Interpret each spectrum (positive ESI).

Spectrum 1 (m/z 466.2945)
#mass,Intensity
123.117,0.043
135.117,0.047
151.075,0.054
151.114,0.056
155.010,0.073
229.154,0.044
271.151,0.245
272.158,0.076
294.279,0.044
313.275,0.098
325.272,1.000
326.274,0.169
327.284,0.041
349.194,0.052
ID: Best ion formula, uncertain: C29H40NO4+. This scan alone may not settle the call. Retention 338 s.

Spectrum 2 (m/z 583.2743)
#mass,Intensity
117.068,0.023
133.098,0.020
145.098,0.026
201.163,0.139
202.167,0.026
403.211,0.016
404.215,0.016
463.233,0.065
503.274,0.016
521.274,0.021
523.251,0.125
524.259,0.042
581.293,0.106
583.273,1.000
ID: Best ion formula, uncertain: C29H43O12+. This scan alone may not settle the call. Confidence 0.72. Retention 339 s.
Peak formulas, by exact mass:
  583.273 precursor
  524.259 C27H40O10+•
  523.251 C27H39O10+ (loss of C2H4O2)
  404.215 C23H32O6+•
  201.163 C15H21+

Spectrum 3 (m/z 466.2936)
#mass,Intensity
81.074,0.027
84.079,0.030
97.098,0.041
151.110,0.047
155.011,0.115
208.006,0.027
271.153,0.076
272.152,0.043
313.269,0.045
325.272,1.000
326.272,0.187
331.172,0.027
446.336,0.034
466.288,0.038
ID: Best ion formula, uncertain: C29H40NO4+. Retention 339 s.

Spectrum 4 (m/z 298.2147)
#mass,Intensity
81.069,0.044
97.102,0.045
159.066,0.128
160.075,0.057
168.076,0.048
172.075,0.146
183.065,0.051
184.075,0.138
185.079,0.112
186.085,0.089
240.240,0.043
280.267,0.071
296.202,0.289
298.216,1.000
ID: Fragments with one fitting formula: 81.069 C6H9+. Retention 339 s.

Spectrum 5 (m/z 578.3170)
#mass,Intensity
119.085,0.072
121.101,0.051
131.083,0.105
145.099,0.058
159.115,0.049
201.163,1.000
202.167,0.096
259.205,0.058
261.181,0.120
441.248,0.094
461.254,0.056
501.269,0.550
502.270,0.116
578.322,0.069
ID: Best ion formula, uncertain: C27H48NO12+. This scan alone may not settle the call. Confidence 0.83. Retention 339 s.
Peak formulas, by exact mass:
  461.254 C19H41O12+
  201.163 C15H21+
  159.115 C12H15+
  119.085 C9H11+

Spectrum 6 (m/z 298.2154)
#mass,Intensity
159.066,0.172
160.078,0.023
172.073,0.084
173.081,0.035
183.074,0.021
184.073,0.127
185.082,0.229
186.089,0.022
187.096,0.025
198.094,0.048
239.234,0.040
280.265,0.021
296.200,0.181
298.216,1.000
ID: Unassigned. Retention 340 s.

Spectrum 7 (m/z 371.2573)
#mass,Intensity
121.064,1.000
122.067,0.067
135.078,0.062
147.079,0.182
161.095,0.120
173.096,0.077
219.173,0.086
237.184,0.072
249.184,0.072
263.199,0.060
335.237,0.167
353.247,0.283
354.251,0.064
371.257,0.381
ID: Tentatively 3-Oxochola-1,4-dien-24-oic Acid, CC(CCC(=O)O)C1CCC2C3CCC4=CC(=O)C=CC4(C)C3CCC12C (C24H34O3, [M+H]+). Confidence 0.63. Retention 341 s.
Peak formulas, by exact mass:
  371.257 precursor
  263.199 C17H27O2+
  249.184 C16H25O2+
  237.184 C15H25O2+
  219.173 C15H23O+
  161.095 C11H13O+
  147.079 C10H11O+
  135.078 C9H11O+
  121.064 C8H9O+
Chance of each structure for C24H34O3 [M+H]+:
  3-Oxochola-1,4-dien-24-oic Acid, CC(CCC(=O)O)C1CCC2C3CCC4=CC(=O)C=CC4(C)C3CCC12C: 0.63
  other: 0.37

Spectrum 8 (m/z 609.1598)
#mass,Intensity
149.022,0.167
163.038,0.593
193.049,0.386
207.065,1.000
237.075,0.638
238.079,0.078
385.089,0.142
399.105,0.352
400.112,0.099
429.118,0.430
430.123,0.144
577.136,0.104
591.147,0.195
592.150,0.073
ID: Likely formula C31H28O13 ([M+H]+, ion C31H29O13+). Confidence 0.95. Retention 341 s.
Peak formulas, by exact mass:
  591.147 C31H27O12+ (loss of H2O)
  399.105 C21H19O8+
  385.089 C20H17O8+
  237.075 C12H13O5+
  163.038 C9H7O3+
  149.022 C8H5O3+

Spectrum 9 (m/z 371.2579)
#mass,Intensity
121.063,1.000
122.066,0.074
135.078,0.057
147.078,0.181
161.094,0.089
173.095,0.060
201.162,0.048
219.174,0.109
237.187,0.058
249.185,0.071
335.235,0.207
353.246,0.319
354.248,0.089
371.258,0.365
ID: Tentatively 3-Oxochola-1,4-dien-24-oic Acid, CC(CCC(=O)O)C1CCC2C3CCC4=CC(=O)C=CC4(C)C3CCC12C (C24H34O3, [M+H]+). Likely class: Steroids and steroid derivatives. Confidence 0.63. Retention 342 s.
Peak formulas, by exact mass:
  371.258 precursor
  353.246 C24H33O2+ (loss of H2O)
  335.235 C24H31O+ (loss of 2 H2O)
  201.162 C15H21+
  173.095 C12H13O+
  161.094 C11H13O+
  147.078 C10H11O+
  121.063 C8H9O+
Chance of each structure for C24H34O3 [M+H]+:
  3-Oxochola-1,4-dien-24-oic Acid, CC(CCC(=O)O)C1CCC2C3CCC4=CC(=O)C=CC4(C)C3CCC12C: 0.63
  other: 0.37

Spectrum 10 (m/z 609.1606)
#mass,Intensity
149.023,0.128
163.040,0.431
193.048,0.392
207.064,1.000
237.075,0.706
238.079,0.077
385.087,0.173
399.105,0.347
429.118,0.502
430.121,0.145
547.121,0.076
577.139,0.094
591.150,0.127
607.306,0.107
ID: Best ion formula, uncertain: C31H29O13+. This scan alone may not settle the call. Retention 343 s.

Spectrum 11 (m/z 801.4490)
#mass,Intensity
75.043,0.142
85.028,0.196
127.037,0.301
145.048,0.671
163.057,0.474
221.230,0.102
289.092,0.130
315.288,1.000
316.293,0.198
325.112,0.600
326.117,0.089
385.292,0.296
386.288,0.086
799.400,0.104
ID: Fragments with one fitting formula: 85.028 C4H5O2+, 75.043 C3H7O2+. Retention 343 s.

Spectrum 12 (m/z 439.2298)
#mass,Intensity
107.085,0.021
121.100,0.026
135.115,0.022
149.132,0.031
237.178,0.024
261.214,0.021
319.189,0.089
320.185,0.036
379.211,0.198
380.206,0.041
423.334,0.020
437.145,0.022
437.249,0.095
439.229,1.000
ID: Fragments with one fitting formula: 149.132 C11H17+, 135.115 C10H15+, 121.100 C9H13+. Retention 344 s.

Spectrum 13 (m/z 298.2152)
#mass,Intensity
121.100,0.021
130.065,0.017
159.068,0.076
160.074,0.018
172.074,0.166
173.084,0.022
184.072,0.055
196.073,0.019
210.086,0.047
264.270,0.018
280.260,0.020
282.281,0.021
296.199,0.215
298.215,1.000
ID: Likely formula C20H27NO ([M+H]+, ion C20H28NO+). Retention 344 s.

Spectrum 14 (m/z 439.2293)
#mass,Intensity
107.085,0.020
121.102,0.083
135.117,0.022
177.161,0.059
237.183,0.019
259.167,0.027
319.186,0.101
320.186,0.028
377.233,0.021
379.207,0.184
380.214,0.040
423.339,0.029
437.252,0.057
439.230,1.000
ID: Precursor loses C2H4O2 to 379.207, C6H12O6 to 259.167. Fragments with one fitting formula: 107.085 C8H11+. Retention 344 s.

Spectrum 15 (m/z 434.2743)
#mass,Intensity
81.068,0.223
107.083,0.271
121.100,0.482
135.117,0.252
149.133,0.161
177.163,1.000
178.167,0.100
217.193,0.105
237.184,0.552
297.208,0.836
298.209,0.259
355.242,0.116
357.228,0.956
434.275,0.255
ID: The ion is C21H40NO8+. This scan alone may not settle the call. Retention 345 s.

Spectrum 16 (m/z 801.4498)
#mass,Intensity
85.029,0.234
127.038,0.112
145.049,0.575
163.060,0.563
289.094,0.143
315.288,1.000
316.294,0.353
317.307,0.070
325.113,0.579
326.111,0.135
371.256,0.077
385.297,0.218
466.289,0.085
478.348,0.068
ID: Fragments with one fitting formula: 127.038 C6H7O3+. Retention 345 s.

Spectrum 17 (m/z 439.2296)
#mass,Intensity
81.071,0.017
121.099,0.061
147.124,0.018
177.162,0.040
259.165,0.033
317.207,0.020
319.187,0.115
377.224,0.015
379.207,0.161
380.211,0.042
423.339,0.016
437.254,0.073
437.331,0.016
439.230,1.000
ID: Precursor loses C2H4O2 to 379.207, C6H12O6 to 259.165. Retention 345 s.

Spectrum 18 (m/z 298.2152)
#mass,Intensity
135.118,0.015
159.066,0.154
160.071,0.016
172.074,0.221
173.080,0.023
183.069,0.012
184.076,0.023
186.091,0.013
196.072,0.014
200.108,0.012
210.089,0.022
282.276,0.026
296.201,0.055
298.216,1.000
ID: Likely formula C20H27NO ([M+H]+, ion C20H28NO+). This scan alone may not settle the call. Confidence 0.84. Retention 345 s.
Peak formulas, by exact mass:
  298.216 precursor
  172.074 C11H10NO+
  159.066 C10H9NO+•
Chance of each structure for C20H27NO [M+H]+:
  2-undec-3-enyl-1H-quinolin-4-one, CCCCCCCC=CCCc1cc(=O)c2ccccc2[nH]1: 0.13
  2-[(Z)-undec-4-enyl]-1H-quinolin-4-one, CCCCCCC=CCCCc1cc(=O)c2ccccc2[nH]1: 0.05
  other: 0.82

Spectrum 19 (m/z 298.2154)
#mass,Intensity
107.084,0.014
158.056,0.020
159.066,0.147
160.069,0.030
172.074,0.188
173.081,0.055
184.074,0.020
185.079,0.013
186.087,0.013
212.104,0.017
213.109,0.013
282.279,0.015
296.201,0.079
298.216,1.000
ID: Likely formula C20H27NO ([M+H]+, ion C20H28NO+). This scan alone may not settle the call. Confidence 0.84. Retention 346 s.
Peak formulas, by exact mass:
  298.216 precursor
  184.074 C12H10NO+
  173.081 C11H11NO+•
  172.074 C11H10NO+
  159.066 C10H9NO+•
  107.084 C8H11+
Chance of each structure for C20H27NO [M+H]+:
  2-undec-3-enyl-1H-quinolin-4-one, CCCCCCCC=CCCc1cc(=O)c2ccccc2[nH]1: 0.13
  2-[(Z)-undec-4-enyl]-1H-quinolin-4-one, CCCCCCC=CCCCc1cc(=O)c2ccccc2[nH]1: 0.05
  other: 0.82

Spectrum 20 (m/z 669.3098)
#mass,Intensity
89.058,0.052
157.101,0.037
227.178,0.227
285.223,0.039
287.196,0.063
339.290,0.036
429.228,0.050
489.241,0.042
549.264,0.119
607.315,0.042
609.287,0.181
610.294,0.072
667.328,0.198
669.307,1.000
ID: Best ion formula, uncertain: C31H50NaO14+. Confidence 0.71. Retention 346 s.
Peak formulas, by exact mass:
  669.307 precursor
  610.294 C31H46O12+•
  609.287 C31H45O12+ (loss of H5NaO2)
  489.241 C25H38NaO8+
  429.228 C18H37O11+
  287.196 C17H28NaO2+
  227.178 C17H23+

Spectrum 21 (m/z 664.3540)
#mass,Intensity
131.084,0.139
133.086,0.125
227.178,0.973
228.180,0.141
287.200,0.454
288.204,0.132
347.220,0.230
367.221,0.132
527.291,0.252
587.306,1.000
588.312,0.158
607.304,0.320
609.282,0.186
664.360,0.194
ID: Best ion formula, uncertain: C31H54NO14+. This ion alone may not settle the call. Retention 346 s.

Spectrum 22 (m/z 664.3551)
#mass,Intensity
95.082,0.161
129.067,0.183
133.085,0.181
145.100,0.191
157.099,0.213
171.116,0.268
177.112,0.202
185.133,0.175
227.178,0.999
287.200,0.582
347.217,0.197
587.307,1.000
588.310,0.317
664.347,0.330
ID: Best ion formula, uncertain: C28H58NO14S+. This spectrum alone may not be enough to confirm it. Confidence 0.53. Retention 347 s.
Peak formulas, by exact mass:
  664.347 precursor
  587.307 C26H51O12S+ (loss of C2H7NO2)
  347.217 C21H31O4+
  227.178 C17H23+
  177.112 C8H17O4+
  171.116 C13H15+
  145.100 C11H13+
  133.085 C6H13O3+

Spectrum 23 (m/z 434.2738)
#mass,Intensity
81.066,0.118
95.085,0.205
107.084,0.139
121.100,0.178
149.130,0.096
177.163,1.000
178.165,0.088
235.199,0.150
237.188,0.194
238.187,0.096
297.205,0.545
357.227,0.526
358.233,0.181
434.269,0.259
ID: The ion is C21H40NO8+. This scan alone may not settle the call. Confidence 0.94. Retention 347 s.
Peak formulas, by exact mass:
  434.269 precursor
  297.205 C17H29O4+
  177.163 C13H21+
  149.130 C11H17+
  121.100 C9H13+
  95.085 C7H11+

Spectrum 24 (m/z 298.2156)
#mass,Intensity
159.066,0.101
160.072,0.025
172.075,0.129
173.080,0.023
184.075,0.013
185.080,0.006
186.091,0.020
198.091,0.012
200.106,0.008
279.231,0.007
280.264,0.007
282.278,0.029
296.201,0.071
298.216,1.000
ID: The ion is C20H28NO+. This scan alone may not settle the call. Retention 348 s.

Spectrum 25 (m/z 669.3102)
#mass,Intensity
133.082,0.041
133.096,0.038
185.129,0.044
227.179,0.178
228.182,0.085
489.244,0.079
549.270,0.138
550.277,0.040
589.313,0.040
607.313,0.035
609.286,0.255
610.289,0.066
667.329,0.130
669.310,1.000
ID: Precursor loses C2H4O2 to 609.286, C6H12O6 to 489.244. Fragments with one fitting formula: 133.096 C5H13N2O2+. Retention 348 s.

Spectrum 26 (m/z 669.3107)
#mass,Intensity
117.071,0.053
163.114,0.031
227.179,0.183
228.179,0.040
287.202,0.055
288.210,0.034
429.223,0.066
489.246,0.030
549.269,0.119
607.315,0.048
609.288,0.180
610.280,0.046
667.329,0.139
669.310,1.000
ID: Precursor loses C2H4O2 to 609.288, C6H12O6 to 489.246. Retention 349 s.

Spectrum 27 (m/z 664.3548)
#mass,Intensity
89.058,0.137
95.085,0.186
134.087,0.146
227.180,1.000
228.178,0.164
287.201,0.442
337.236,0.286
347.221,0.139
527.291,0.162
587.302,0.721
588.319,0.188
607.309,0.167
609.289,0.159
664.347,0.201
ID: Fragments with one fitting formula: 95.085 C7H11+. Retention 349 s.

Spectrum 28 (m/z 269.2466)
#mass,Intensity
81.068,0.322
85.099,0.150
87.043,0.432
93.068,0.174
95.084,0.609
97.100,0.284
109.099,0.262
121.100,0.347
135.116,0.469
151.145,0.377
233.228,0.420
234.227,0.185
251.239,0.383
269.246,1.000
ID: The ion is C17H33O2+. This scan alone may not settle the call. Retention 351 s.

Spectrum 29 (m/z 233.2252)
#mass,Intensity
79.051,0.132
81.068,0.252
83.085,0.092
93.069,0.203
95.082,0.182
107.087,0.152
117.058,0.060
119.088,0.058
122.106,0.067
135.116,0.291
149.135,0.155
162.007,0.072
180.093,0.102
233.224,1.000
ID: The ion is C17H29+. Retention 351 s.

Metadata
Sample origin: Homo sapiens
Acquired on: maXis impact HD
Study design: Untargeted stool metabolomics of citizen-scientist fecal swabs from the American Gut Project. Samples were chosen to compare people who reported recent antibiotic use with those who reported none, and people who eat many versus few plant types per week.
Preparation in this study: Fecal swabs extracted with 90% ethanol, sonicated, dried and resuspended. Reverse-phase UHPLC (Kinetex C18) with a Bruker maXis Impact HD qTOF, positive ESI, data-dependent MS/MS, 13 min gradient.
Material: stool (fecal swab)
Method: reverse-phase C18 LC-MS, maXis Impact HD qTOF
Extract: 90% ethanol-water
Data set: American Gut Phase 1 - Metabolomics
